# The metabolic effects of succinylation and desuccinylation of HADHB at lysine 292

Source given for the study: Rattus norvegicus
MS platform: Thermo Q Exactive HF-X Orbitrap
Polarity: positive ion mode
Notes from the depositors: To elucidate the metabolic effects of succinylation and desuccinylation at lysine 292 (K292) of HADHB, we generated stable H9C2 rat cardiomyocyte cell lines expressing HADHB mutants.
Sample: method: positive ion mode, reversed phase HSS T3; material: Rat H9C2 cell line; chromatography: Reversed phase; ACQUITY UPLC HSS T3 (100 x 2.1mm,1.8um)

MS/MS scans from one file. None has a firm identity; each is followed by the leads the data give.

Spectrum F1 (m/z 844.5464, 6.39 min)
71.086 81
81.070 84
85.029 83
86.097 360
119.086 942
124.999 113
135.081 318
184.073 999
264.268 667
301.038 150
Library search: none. No formula scored well. Low-mass fragments fit 135.081 C9H11O+, 119.086 C9H11+, 86.097 C5H12N+, 85.029 C4H5O2+, 81.070 C6H9+, 71.086 C5H11+.

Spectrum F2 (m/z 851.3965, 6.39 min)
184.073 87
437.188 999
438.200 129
Ion formula probably C48H60NaO12+.
Ranked candidates for C24H30O6 [2M+Na]+: 0.30 Eplerenone, COC(=O)C1CC2=CC(=O)CCC2(C)C23OC2CC2(C)C(CCC24CCC(=O)O4)C13 | 0.70 not listed

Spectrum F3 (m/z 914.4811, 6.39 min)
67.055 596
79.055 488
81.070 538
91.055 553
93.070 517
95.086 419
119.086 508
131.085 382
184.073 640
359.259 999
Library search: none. No formula scored well. Low-mass fragments fit 119.086 C9H11+, 95.086 C7H11+, 93.070 C7H9+, 91.055 C7H7+, 81.070 C6H9+, 79.055 C6H7+, 67.055 C5H7+.

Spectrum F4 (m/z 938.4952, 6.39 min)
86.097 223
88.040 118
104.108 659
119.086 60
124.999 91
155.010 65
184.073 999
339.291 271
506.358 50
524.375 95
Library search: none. No formula scored well. Low-mass fragments fit 119.086 C9H11+, 104.108 C5H14NO+, 88.040 C3H6NO2+, 86.097 C5H12N+.

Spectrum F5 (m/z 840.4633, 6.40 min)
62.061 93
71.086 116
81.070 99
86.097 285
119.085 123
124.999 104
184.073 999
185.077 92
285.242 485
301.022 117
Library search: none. No formula scored well. Low-mass fragments fit 86.097 C5H12N+, 81.070 C6H9+, 71.086 C5H11+, 62.061 C2H8NO+.

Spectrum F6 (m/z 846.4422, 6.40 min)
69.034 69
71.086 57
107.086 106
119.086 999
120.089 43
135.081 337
Ion formula probably C48H64NO12+. This ion alone may not settle the call.

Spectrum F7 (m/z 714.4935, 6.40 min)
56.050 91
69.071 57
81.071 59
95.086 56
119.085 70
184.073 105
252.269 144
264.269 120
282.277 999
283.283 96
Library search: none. No formula scored well. Low-mass fragments fit 119.085 C9H11+, 95.086 C7H11+, 81.071 C6H9+, 69.071 C5H9+, 56.050 C3H6N+.

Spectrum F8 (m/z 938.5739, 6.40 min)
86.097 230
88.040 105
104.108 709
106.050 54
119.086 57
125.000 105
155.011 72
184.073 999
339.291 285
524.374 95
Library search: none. No formula scored well. Low-mass fragments fit 119.086 C9H11+, 106.050 C3H8NO3+, 104.108 C5H14NO+, 88.040 C3H6NO2+, 86.097 C5H12N+.

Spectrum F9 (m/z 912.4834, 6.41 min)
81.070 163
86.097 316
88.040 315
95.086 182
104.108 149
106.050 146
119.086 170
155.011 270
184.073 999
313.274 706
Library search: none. No formula scored well. Low-mass fragments fit 119.086 C9H11+, 106.050 C3H8NO3+, 104.108 C5H14NO+, 95.086 C7H11+, 88.040 C3H6NO2+, 86.097 C5H12N+, 81.070 C6H9+.

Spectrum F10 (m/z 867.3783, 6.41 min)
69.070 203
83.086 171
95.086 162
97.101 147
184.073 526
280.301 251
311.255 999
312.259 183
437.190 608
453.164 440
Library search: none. No formula scored well. Low-mass fragments fit 97.101 C7H13+, 95.086 C7H11+, 83.086 C6H11+, 69.070 C5H9+.

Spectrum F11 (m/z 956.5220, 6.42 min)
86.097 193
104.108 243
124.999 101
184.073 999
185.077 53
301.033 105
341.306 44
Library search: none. No formula scored well. Low-mass fragments fit 104.108 C5H14NO+, 86.097 C5H12N+.

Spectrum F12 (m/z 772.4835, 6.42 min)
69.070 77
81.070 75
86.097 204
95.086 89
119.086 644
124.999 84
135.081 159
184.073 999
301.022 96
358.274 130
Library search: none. No formula scored well. Low-mass fragments fit 135.081 C9H11O+, 119.086 C9H11+, 95.086 C7H11+, 86.097 C5H12N+, 81.070 C6H9+, 69.070 C5H9+.

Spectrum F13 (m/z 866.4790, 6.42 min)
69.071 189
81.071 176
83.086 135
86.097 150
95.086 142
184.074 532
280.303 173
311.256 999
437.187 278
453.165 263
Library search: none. No formula scored well. Low-mass fragments fit 95.086 C7H11+, 86.097 C5H12N+, 83.086 C6H11+, 81.071 C6H9+, 69.071 C5H9+.

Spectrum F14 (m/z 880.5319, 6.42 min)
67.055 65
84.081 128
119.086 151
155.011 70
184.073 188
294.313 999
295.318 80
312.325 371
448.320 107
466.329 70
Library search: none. No formula scored well. Low-mass fragments fit 119.086 C9H11+, 84.081 C5H10N+, 67.055 C5H7+.

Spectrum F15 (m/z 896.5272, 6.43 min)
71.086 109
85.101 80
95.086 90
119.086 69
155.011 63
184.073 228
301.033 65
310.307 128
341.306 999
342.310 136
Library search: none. No formula scored well. Low-mass fragments fit 119.086 C9H11+, 95.086 C7H11+, 85.101 C6H13+, 71.086 C5H11+.

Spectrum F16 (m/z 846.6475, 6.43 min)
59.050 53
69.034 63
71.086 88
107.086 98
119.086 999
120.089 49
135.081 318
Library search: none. No formula scored well. Low-mass fragments fit 135.081 C9H11O+, 119.086 C9H11+, 107.086 C8H11+, 71.086 C5H11+, 69.034 C4H5O+.

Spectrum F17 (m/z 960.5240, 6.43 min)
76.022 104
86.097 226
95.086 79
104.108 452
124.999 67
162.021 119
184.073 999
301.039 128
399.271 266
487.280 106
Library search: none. No formula scored well. Low-mass fragments fit 104.108 C5H14NO+, 95.086 C7H11+, 86.097 C5H12N+.

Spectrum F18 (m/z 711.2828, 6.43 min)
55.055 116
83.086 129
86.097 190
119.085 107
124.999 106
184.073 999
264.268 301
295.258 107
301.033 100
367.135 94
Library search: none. No formula scored well. Low-mass fragments fit 86.097 C5H12N+, 83.086 C6H11+, 55.055 C4H7+.

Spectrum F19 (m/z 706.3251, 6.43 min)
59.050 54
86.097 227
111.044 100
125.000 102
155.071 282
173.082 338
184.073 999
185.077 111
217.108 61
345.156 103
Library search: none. Formula candidates: C30H53NNaO16+ (score 0.19, explains 95%). Low-mass fragments fit 155.071 C8H11O3+, 111.044 C6H7O2+, 86.097 C5H12N+, 59.050 C3H7O+.

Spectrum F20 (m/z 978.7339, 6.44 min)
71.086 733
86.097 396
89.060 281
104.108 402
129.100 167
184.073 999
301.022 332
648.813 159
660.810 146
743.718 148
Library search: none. No formula scored well. Low-mass fragments fit 104.108 C5H14NO+, 89.060 C4H9O2+, 86.097 C5H12N+, 71.086 C5H11+.

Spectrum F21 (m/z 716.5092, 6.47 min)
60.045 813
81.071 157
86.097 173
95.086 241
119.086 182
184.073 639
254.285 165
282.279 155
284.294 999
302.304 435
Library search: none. No formula scored well. Low-mass fragments fit 119.086 C9H11+, 95.086 C7H11+, 86.097 C5H12N+, 81.071 C6H9+, 60.045 C2H6NO+.

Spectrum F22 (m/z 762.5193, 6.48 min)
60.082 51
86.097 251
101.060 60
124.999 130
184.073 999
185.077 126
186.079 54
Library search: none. No formula scored well. Low-mass fragments fit 101.060 C5H9O2+, 86.097 C5H12N+, 60.082 C3H10N+.

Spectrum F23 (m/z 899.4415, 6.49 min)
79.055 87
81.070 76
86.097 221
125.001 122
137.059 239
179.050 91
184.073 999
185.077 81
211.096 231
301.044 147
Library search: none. No formula scored well. Low-mass fragments fit 86.097 C5H12N+, 81.070 C6H9+, 79.055 C6H7+.

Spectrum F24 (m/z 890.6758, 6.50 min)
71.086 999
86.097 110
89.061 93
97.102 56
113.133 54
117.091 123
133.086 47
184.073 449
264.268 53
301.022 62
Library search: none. No formula scored well. Low-mass fragments fit 117.091 C6H13O2+, 113.133 C8H17+, 97.102 C7H13+, 86.097 C5H12N+, 71.086 C5H11+.

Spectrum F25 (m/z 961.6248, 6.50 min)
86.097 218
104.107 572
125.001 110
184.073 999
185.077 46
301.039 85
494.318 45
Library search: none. No formula scored well. Low-mass fragments fit 104.107 C5H14NO+, 86.097 C5H12N+.

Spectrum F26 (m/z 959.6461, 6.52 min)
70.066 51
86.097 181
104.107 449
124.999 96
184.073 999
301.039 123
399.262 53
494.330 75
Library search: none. No formula scored well. Low-mass fragments fit 104.107 C5H14NO+, 86.097 C5H12N+, 70.066 C4H8N+.

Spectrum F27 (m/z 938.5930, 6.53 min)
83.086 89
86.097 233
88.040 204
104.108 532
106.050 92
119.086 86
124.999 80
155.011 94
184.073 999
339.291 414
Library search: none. No formula scored well. Low-mass fragments fit 119.086 C9H11+, 106.050 C3H8NO3+, 104.108 C5H14NO+, 88.040 C3H6NO2+, 86.097 C5H12N+, 83.086 C6H11+.

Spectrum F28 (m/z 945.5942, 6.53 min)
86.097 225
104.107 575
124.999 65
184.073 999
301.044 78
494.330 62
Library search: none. No formula scored well. Low-mass fragments fit 104.107 C5H14NO+, 86.097 C5H12N+.

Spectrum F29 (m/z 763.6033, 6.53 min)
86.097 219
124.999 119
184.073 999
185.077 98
Likely the lipid PC 34:0 (C42H84NO8P, [M+H]+). The selected precursor is its M+1 isotope peak.

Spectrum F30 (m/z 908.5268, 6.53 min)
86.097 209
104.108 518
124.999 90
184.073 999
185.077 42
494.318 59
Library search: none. No formula scored well. Low-mass fragments fit 104.108 C5H14NO+, 86.097 C5H12N+.
